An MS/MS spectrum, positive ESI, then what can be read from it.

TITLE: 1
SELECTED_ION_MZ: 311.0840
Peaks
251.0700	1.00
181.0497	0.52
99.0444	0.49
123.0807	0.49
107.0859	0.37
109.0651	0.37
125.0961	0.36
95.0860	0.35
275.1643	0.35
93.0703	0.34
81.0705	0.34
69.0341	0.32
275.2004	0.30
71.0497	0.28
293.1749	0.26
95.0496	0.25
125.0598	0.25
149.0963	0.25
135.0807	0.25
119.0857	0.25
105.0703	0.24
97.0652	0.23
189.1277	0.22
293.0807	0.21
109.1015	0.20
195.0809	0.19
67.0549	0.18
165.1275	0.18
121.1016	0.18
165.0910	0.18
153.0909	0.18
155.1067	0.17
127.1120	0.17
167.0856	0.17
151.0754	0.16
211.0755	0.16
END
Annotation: By mass alone: 119.0857 C9H11+, 109.1015 C8H13+, 107.0859 C8H11+, 105.0703 C8H9+, 95.0860 C7H11+, 93.0703 C7H9+, 81.0705 C6H9+, 71.0497 C4H7O+, 69.0341 C4H5O+, 67.0549 C5H7+. RT 3.1 min.

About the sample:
Source given for the study: chemicals
Acquired on: Q Exactive Plus
Preparation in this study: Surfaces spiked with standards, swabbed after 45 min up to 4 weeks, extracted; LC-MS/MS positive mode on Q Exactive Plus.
Sample: material: cyclobenzaprine; time: 10080 min; dose: 0.005 uM; setting: Metal surface
Study: Swabbing Project Massive Documents data
Keywords: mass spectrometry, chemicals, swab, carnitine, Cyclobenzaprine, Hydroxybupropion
